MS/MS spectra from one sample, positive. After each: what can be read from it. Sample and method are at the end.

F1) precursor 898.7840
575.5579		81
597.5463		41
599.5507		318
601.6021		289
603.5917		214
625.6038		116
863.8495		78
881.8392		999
Best ion formula, uncertain: C57H104NO6+. This scan alone may not settle the call. Much of the strong signal is not assigned to this ion. Eluted at 27.5 min.

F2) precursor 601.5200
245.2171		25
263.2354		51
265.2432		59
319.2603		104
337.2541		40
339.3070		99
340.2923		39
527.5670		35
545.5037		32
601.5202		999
Best ion formula, uncertain: C39H69O4+. This scan alone may not settle the call. Eluted at 27.5 min.

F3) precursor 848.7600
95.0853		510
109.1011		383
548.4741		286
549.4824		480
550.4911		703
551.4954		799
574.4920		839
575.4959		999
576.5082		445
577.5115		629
Composition C53H100NO6+; not identified further. What was isolated is the M+2 isotope of that ion. Eluted at 27.4 min.

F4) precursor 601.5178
95.0854		686 [C7H11+]
97.1010		205 [C7H13+]
109.1012		460 [C8H13+]
121.1013		368 [C9H13+]
123.1169		275 [C9H15+]
135.1170		340 [C10H15+]
149.1326		193 [C11H17+]
263.2374		250 [C18H31O+]
265.2531		188 [C18H33O+]
601.5188		999 [precursor]
Ion C39H69O4+, likely [M+H-H2O]+ of C39H70O5; structure open. Eluted at 27.3 min.

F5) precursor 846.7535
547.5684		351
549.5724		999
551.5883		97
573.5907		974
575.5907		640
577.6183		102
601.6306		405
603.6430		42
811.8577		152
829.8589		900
Composition C53H100NO6+; not identified further. This scan alone may not settle the call. Eluted at 27.4 min.

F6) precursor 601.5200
93.0698		212 [C7H9+]
95.0854		666 [C7H11+]
97.1010		202 [C7H13+]
107.0855		194 [C8H11+]
109.1012		477 [C8H13+]
121.1013		359 [C9H13+]
123.1169		263 [C9H15+]
135.1170		304 [C10H15+]
263.2374		191 [C18H31O+]
601.5186		999 [precursor]
Ion C39H69O4+, likely [M+H-H2O]+ of C39H70O5; structure open. Eluted at 27.5 min.

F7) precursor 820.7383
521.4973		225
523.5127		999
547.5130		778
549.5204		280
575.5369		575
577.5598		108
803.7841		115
Composition C51H98NO6+; not identified further. This scan alone may not settle the call. Eluted at 27.4 min.

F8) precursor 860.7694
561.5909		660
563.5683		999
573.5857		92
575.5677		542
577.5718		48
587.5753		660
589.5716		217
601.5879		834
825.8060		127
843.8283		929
Composition C54H102NO6+; not identified further. This scan alone may not settle the call. Eluted at 27.5 min.

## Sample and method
MS platform: LTQ Velos ETD
Run type: pooled QC
Method: LC-MS/MS lipidomics positive mode
Project: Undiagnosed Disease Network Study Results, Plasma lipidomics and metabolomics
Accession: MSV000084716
